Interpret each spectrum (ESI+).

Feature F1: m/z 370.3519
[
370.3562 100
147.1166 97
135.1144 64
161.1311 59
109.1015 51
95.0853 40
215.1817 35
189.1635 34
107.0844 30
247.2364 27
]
Ion formula probably C27H45+. The selected precursor is its M+1 isotope peak. Retention 569 s.

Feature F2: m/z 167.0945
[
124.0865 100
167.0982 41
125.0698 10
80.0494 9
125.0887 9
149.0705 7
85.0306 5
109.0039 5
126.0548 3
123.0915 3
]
C7H11N4O+; most likely C7H10N4O as [M+H]+. No structure assigned. Confidence 0.82. Retention 521 s.
Candidates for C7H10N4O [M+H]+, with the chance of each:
- (2,6-dimethylpyrimidin-4-yl)urea, Cc1cc(NC(N)=O)nc(C)n1: 0.25
- other: 0.75
Peak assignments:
- 125.0698 = C6H9N2O+ (CH2N2 lost)
- 124.0865 = C6H10N3+ (HNCO lost)
- 80.0494 = C5H6N+ (C2H5N3O lost)

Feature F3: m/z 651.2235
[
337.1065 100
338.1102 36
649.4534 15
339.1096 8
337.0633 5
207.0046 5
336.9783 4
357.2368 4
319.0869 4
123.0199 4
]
Ion formula probably C36H36NaO10+. This scan alone may not settle the call. Confidence 0.79. Retention 385 s.

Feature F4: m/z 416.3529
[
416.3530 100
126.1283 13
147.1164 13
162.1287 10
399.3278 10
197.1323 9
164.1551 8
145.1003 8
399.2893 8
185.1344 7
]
The ion is C27H46NO2+. Retention 270 s.

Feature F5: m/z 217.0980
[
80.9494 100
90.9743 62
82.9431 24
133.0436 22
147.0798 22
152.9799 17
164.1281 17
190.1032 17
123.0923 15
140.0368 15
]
Small ions: 123.0923 C7H11N2+. Formula: undetermined. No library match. Retention 527 s.

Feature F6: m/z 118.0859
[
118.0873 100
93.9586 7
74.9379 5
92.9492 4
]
Ion formula probably C5H12NO2+. Retention 473 s.

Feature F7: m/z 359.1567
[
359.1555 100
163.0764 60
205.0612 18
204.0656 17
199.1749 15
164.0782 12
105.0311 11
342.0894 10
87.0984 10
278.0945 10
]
Ion formula probably C17H24N2NaO5+. This ion alone may not settle the call. Retention 174 s.

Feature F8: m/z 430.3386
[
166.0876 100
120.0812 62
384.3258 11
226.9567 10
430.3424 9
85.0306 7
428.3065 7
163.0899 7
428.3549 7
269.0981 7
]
Small ions: 166.0876 C9H12NO2+, 120.0812 C8H10N+. Often a marker: 120.0812 (phenylalanine immonium); isomers are possible. Formula: undetermined. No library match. Retention 454 s.

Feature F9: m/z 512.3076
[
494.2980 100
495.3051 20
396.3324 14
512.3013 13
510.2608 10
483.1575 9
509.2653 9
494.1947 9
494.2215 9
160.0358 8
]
Ion formula probably C27H46NO6S+. This scan alone may not settle the call. Retention 201 s.

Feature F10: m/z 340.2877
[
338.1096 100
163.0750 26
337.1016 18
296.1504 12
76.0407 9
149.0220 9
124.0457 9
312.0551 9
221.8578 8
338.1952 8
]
The ion is C20H38NO3+. This scan alone may not settle the call. Some main peaks are unassigned, so the spectrum may be mixed. Retention 343 s.

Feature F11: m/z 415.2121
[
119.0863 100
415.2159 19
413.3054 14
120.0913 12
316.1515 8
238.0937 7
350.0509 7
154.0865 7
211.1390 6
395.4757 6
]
C24H31O6+; most likely C24H30O6 as [M+H]+. No structure assigned. Confidence 0.78. Retention 300 s.
Peak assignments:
- 415.2159 = precursor
- 119.0863 = C9H11+

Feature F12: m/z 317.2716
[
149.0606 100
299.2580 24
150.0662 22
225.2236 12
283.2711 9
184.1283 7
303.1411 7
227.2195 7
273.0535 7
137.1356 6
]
The ion is C18H37O4+. This scan alone may not settle the call. Retention 395 s.

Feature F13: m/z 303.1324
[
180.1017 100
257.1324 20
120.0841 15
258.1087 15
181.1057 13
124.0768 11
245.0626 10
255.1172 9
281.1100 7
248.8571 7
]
C16H19N2O4+; most likely C16H18N2O4 as [M+H]+. No structure assigned. This scan alone may not settle the call. Confidence 0.84. Retention 195 s.
Peak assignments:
- 180.1017 = C10H14NO2+
- 124.0768 = C7H10NO+

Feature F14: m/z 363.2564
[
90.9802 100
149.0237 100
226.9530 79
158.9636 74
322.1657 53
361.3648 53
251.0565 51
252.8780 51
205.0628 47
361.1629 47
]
Ion formula probably C22H35O4+. This scan alone may not settle the call. Some main peaks are unassigned, so the spectrum may be mixed. Retention 465 s.

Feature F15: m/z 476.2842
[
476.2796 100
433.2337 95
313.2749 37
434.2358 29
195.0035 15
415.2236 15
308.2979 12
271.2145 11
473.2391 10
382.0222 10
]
Formula candidates: C23H42NO9+ (58% of fragment height). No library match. Retention 364 s.

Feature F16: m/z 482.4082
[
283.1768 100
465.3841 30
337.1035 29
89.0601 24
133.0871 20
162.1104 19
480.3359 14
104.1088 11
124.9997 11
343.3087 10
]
Mass differences fit NH3 to 465.3841. Small ions: 89.0601 C4H9O2+. Often a marker: 89.0601 (polyethylene glycol unit); isomers are possible. Formula: undetermined. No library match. Retention 402 s.

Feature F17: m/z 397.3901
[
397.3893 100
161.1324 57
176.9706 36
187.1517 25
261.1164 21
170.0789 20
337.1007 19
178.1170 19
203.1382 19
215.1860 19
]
Small ions: 161.1324 C12H17+. Formula: undetermined. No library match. Retention 491 s.

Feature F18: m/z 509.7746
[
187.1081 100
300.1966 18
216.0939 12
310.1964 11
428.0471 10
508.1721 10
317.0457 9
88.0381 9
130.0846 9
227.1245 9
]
Small ions: 88.0381 C3H6NO2+. Formula: undetermined. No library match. Retention 163 s.

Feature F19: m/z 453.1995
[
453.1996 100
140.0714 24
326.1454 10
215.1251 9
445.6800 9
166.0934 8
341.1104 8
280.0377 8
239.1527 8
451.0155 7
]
Ion formula probably C23H30N2NaO6+. This ion alone may not settle the call. Retention 169 s.

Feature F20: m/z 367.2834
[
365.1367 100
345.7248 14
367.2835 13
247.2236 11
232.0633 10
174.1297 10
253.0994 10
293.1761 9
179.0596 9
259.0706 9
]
The ion is C20H40NaO4+. This ion alone may not settle the call. Some main peaks are unassigned, so the spectrum may be mixed. Retention 347 s.

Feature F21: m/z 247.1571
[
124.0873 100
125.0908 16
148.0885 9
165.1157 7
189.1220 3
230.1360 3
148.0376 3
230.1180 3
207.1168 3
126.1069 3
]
Formula candidates: C13H19N4O+ (59% of fragment height). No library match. Retention 513 s.

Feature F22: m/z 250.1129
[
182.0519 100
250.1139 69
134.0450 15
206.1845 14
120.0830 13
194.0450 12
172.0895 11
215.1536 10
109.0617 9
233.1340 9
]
The ion is C11H16N5S+. This scan alone may not settle the call. Some main peaks are unassigned, so the spectrum may be mixed. Retention 232 s.

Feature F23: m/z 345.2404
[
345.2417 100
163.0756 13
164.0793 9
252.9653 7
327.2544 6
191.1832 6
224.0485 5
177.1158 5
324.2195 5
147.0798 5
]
Ion formula probably C20H34NaO3+. This ion alone may not settle the call. Retention 377 s.

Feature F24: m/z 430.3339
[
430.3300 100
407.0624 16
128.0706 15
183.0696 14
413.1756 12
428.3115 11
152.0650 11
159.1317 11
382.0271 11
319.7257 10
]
Ion formula probably C27H44NO3+. This scan alone may not settle the call. Retention 220 s.

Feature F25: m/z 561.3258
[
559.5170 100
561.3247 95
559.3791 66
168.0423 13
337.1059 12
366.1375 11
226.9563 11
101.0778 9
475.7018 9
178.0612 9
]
Formula: undetermined. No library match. Retention 595 s.

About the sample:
Organism: Homo sapiens
Acquired on: impact
Sample metadata: clinical group: healthy; material: feces; method: C18 reverse phase, ESI positive, Maxis Impact HD; time: day 2; extract: ethanol-water (9:1)
Study: Malawi Legume Study
Tags: Stool, metabolomics
MassIVE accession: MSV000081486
